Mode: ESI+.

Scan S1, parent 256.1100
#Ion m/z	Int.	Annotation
55.0549	168	C4H7+
56.9656	99
67.0549	158	C5H7+
69.0703	119	C5H9+
71.0499	273	C4H7O+
81.0702	165	C6H9+
85.1016	89	C6H13+
95.0858	220	C7H11+
98.0601	97	C5H8NO+
99.0808	99	C6H11O+
102.1279	110	C6H16N+
116.0709	122	C5H10NO2+
155.1431	999	C10H19O+
235.0909	478
Result: Tentative composition C13H19ClNO2+. This spectrum alone may not be enough to confirm it. Retention 274 s.
Chance of each structure for C13H18ClNO2 [M+H]+: 0.12 Radafaxine, CC1NC(C)(C)COC1(O)c1cccc(Cl)c1 | 0.03 hydroxybupropion, CC(NC(C)(C)CO)C(=O)c1cccc(Cl)c1 | 0.85 not listed

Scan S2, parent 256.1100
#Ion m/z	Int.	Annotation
56.9655	109
57.0706	202	C4H9+
67.0549	116	C5H7+
69.0704	144	C5H9+
71.0496	294	C4H7O+
81.0703	210	C6H9+
85.1015	144	C6H13+
95.0858	213	C7H11+
98.0606	387	C5H8NO+
102.1280	117	C6H16N+
116.0709	429	C5H10NO2+
155.1429	999	C10H19O+
220.1413	130
235.0909	248
Result: Tentative composition C13H19ClNO2+. This spectrum alone may not be enough to confirm it. Retention 274 s.
Chance of each structure for C13H18ClNO2 [M+H]+: 0.12 Radafaxine, CC1NC(C)(C)COC1(O)c1cccc(Cl)c1 | 0.03 hydroxybupropion, CC(NC(C)(C)CO)C(=O)c1cccc(Cl)c1 | 0.85 not listed

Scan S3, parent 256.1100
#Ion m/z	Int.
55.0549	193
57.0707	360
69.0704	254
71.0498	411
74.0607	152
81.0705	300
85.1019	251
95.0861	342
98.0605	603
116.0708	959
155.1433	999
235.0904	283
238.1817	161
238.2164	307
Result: Fragments with one fitting formula: 155.1433 C10H19O+, 116.0708 C5H10NO2+, 98.0605 C5H8NO+. Candidate ion formulas, none certain: C13H19ClNO2+ 0.12. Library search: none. Retention 275 s.

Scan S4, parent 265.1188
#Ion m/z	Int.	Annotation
79.0549	692	C6H7+
81.0704	859	C6H9+
93.0704	669	C7H9+
95.0860	842	C7H11+
99.0443	937	C5H7O2+
105.0702	578	C8H9+
123.0807	675	C8H11O+
161.0962	580	C11H13O+
173.0598	713	C11H9O2+ (loss of C2H8N2O2)
205.0856	608	C12H13O3+ (loss of CH4N2O)
207.1011	999	C12H15O3+ (loss of CH2N2O)
247.0959	713
247.1330	571
247.1693	940
Result: Composition C13H17N2O4+; not identified further. This scan alone may not settle the call. Retention 277 s.

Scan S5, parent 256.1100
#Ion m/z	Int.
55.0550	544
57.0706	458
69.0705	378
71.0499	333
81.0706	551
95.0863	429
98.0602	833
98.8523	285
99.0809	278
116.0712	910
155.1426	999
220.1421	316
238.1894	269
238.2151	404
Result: Fragments with one fitting formula: 116.0712 C5H10NO2+, 99.0809 C6H11O+, 98.0602 C5H8NO+. No confident formula. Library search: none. Retention 276 s.

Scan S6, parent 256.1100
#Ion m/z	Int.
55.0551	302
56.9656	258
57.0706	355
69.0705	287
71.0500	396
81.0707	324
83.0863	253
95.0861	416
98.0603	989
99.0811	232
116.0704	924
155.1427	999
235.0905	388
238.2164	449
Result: Fragments with one fitting formula: 155.1427 C10H19O+, 116.0704 C5H10NO2+, 98.0603 C5H8NO+. No confident formula. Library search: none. Retention 275 s.

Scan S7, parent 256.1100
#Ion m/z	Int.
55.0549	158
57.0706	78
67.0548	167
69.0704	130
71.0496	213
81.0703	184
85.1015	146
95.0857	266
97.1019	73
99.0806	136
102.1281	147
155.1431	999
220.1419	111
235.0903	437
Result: Fragments with one fitting formula: 155.1431 C10H19O+, 102.1281 C6H16N+, 99.0806 C6H11O+, 95.0857 C7H11+, 85.1015 C6H13+, 81.0703 C6H9+, 71.0496 C4H7O+, 69.0704 C5H9+. No confident formula. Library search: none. Retention 273 s.

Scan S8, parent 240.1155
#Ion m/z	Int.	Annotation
57.0342	58	C3H5O+
57.0706	35
59.0499	999	C3H7O+
60.0532	220
79.0547	38
81.0704	44	C6H9+
95.0495	42	C6H7O+
95.0861	50	C7H11+
105.0339	798	C7H5O+
106.0372	957
117.0913	40
163.0754	294
164.0787	857
222.1546	53
Result: Tentative composition C13H19ClNO+. This spectrum alone may not be enough to confirm it. Retention 273 s.

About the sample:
Source given for the study: chemicals
Instrument: Q Exactive Plus
Preparation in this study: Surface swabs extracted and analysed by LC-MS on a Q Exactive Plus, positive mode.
This injection: setting: stair handrail; material: surface swab; method: positive mode, Q Exactive Plus
Data set: 06242021-swab-project- -run-by
Accession: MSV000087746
